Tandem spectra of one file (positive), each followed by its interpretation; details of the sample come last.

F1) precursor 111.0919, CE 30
63.0138 7
70.0653 216 C4H8N+
111.0919 999 C6H11N2+ (precursor)
Annotation: Ion formula C6H11N2+; adduct and structure open. This scan alone may not settle the call. Eluted at 374 s.

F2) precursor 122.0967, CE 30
79.0544 11 C6H7+
81.0703 7 C6H9+
122.0967 999 C8H12N+ (precursor)
Annotation: Ion formula C8H12N+; adduct and structure open. This scan alone may not settle the call. Eluted at 370 s.

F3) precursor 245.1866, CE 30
86.0966 999 C5H12N+
132.1022 48 C6H14NO2+
245.1870 72 C12H25N2O3+ (precursor)
Annotation: Tentatively Leucylleucine, CC(C)CC(N)C(=O)NC(CC(C)C)C(=O)O or a related isomer (C12H24N2O3, [M+H]+). Likely class: Carboxylic acids and derivatives. Eluted at 370 s.
Candidates for C12H24N2O3 [M+H]+, with the chance of each: Leucylleucine, CC(C)CC(N)C(=O)NC(CC(C)C)C(=O)O, p=53%; H-Leu-Ile-OH, CCC(C)C(NC(=O)C(N)CC(C)C)C(=O)O, p=7%; H-Ile-Leu-OH, CCC(C)C(N)C(=O)NC(CC(C)C)C(=O)O, p=4%; not listed, p=36%

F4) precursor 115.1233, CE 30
55.0547 183 C4H7+
72.0810 999 C4H10N+
76.8977 91
85.8903 87
Annotation: C6H15N2+; most likely C6H14N2 as [M+H]+. No structure assigned. Eluted at 366 s.

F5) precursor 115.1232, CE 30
55.0546 77 C4H7+
55.9877 63
72.0809 999 C4H10N+
98.0239 75
Annotation: C6H15N2+; most likely C6H14N2 as [M+H]+. No structure assigned. Eluted at 371 s.

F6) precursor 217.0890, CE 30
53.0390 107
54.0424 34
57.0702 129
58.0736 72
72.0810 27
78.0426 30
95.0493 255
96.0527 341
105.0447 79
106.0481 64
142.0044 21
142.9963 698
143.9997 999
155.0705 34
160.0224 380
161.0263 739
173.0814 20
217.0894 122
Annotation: Reads as magnesium adduct ion (MgC4H16N3O4Na+). Eluted at 371 s.

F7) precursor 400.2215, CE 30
64.0048 20
76.9038 21
89.0502 18
133.0334 20
150.0532 23 C6H9NNaO2+
177.1384 21 C11H17N2+
188.0682 309 C9H11NNaO2+
253.1521 244 C11H22N2NaO3+
277.8510 18
287.1403 20
372.8453 21
400.2215 999 C20H31N3NaO4+ (precursor)
Annotation: Tentatively Ile-Val-Phe, CCC(C)C(N)C(=O)NC(C(=O)NC(Cc1ccccc1)C(=O)O)C(C)C or a related isomer (C20H31N3O4, [M+Na]+). Likely class: Polypeptides. This ion alone may not settle the call. Eluted at 372 s.

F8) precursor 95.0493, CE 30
53.0388 75 C4H5+
83.0595 67
95.0497 999 C6H7O+ (precursor)
Annotation: Tentatively Phenol, Oc1ccccc1 (C6H6O, [M+H]+). This scan alone may not settle the call. Eluted at 366 s.
Candidates for C6H6O [M+H]+, with the chance of each: Phenol, Oc1ccccc1, p=64%; bicyclo[2.2.0]hex-5-en-2-one, O=C1CC2C=CC12, p=3%; not listed, p=33%

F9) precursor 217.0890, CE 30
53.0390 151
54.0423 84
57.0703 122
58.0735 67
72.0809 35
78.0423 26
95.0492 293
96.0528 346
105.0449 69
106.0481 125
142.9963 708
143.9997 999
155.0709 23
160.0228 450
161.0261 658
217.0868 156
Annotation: Reads as magnesium adduct ion (MgC4H16N3O4Na+). Eluted at 378 s.

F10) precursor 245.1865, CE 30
86.0966 999 C5H12N+
245.1861 85 C12H25N2O3+ (precursor)
Annotation: C12H25N2O3+; most likely C12H24N2O3 as [M+H]+. No structure assigned. Likely class: Carboxylic acids and derivatives. Eluted at 376 s.

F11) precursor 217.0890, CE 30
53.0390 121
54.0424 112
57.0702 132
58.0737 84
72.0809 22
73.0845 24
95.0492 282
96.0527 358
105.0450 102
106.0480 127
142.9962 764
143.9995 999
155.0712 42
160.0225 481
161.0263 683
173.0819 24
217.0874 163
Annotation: Reads as magnesium adduct ion (MgC4H16N3O4Na+). Eluted at 375 s.

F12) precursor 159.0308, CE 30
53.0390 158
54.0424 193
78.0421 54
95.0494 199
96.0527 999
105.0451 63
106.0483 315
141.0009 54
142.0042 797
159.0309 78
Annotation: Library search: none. Formula: undetermined. Neutral losses: NH3 to 142.0042. Small ions: 95.0494 C6H7O+, 53.0390 C4H5+. Eluted at 378 s.

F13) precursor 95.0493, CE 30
62.9866 68
67.0546 171 C5H7+
95.0495 999 C6H7O+ (precursor)
Annotation: Ion formula C6H7O+; adduct and structure open. This scan alone may not settle the call. Eluted at 377 s.

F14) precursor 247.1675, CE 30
124.0872 999 C6H10N3+
197.1975 25
197.2177 23
247.1672 40 C12H19N6+ (precursor)
Annotation: Ion formula C12H19N6+; adduct and structure open. This scan alone may not settle the call. Eluted at 366 s.

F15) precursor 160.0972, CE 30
53.0390 280 C4H5+
77.0385 63 C6H5+
95.0493 999 C6H7O+
100.0759 826 C5H10NO+
105.0450 324
142.9963 702
160.0972 905 C7H14NO3+ (precursor)
Annotation: C7H14NO3+; most likely C7H13NO3 as [M+H]+. No structure assigned. Eluted at 373 s.

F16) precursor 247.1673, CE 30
124.0872 999 C6H10N3+
148.0878 25
247.1666 25 C12H19N6+ (precursor)
Annotation: Tentative composition C12H19N6+. Eluted at 369 s.

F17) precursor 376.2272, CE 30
86.0966 999 C5H12N+
150.0585 70 C5H12NO2S+
199.1809 614 C11H23N2O+
227.1758 237 C12H23N2O2+
263.1429 56 C11H23N2O3S+
Annotation: Tentatively Leu-Ile-Met, CCC(C)C(NC(=O)C(N)CC(C)C)C(=O)NC(CCSC)C(=O)O or a related isomer (C17H33N3O4S, [M+H]+). Eluted at 368 s.

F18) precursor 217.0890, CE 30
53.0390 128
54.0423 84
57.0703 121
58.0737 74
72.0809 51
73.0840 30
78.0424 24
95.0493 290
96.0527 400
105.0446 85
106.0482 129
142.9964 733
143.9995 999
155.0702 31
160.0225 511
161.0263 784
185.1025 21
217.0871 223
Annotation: Reads as magnesium adduct ion (MgC4H16N3O4Na+). Eluted at 368 s.

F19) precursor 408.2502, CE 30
86.0966 693 C5H12N+
136.0761 999 C8H10NO+
204.1380 23
245.1872 39
249.1603 950 C14H21N2O2+
277.1558 285 C15H21N2O3+
Annotation: Tentatively Tyr-Leu-Ile, CCC(C)C(NC(=O)C(CC(C)C)NC(=O)C(N)Cc1ccc(O)cc1)C(=O)O or a related isomer (C21H33N3O5, [M+H]+). Eluted at 368 s.
Candidates for C21H33N3O5 [M+H]+, with the chance of each: Tyr-Leu-Leu, CC(C)CC(NC(=O)C(CC(C)C)NC(=O)C(N)Cc1ccc(O)cc1)C(=O)O, p=4%; Tyr-Leu-Ile, CCC(C)C(NC(=O)C(CC(C)C)NC(=O)C(N)Cc1ccc(O)cc1)C(=O)O, p=4%; Neurotensin 11-13, CCC(C)C(NC(=O)C(N)Cc1ccc(O)cc1)C(=O)NC(CC(C)C)C(=O)O, p=3%; Leu-Tyr-Ile, CCC(C)C(NC(=O)C(Cc1ccc(O)cc1)NC(=O)C(N)CC(C)C)C(=O)O, p=3%; not listed, p=86%

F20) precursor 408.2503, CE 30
86.0966 785 C5H12N+
136.0761 999 C8H10NO+
249.1603 714 C14H21N2O2+
277.1552 283 C15H21N2O3+
295.1654 253 C15H23N2O4+
Annotation: Tentatively Tyr-Leu-Ile, CCC(C)C(NC(=O)C(CC(C)C)NC(=O)C(N)Cc1ccc(O)cc1)C(=O)O or a related isomer (C21H33N3O5, [M+H]+). Eluted at 378 s.
Candidates for C21H33N3O5 [M+H]+, with the chance of each: Tyr-Leu-Leu, CC(C)CC(NC(=O)C(CC(C)C)NC(=O)C(N)Cc1ccc(O)cc1)C(=O)O, p=4%; Tyr-Leu-Ile, CCC(C)C(NC(=O)C(CC(C)C)NC(=O)C(N)Cc1ccc(O)cc1)C(=O)O, p=4%; Neurotensin 11-13, CCC(C)C(NC(=O)C(N)Cc1ccc(O)cc1)C(=O)NC(CC(C)C)C(=O)O, p=3%; Leu-Tyr-Ile, CCC(C)C(NC(=O)C(Cc1ccc(O)cc1)NC(=O)C(N)CC(C)C)C(=O)O, p=3%; not listed, p=86%

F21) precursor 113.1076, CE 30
51.9769 64
70.0654 999 C4H8N+
96.0810 932 C6H10N+
113.1073 605 C6H13N2+ (precursor)
Annotation: C6H13N2+; most likely C6H12N2 as [M+H]+. No structure assigned. Eluted at 368 s.

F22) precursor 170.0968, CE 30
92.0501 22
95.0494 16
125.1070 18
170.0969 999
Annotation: Tentative composition C12H12N+. Eluted at 371 s.

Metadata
Organism or sample type: Homo sapiens
Acquired on: Thermo Q Exactive Plus Orbitrap
Method: HILIC, positive mode
Time: time point 2
Material: jejunum lumen supernatant
Run details: factor: Time point 2
Data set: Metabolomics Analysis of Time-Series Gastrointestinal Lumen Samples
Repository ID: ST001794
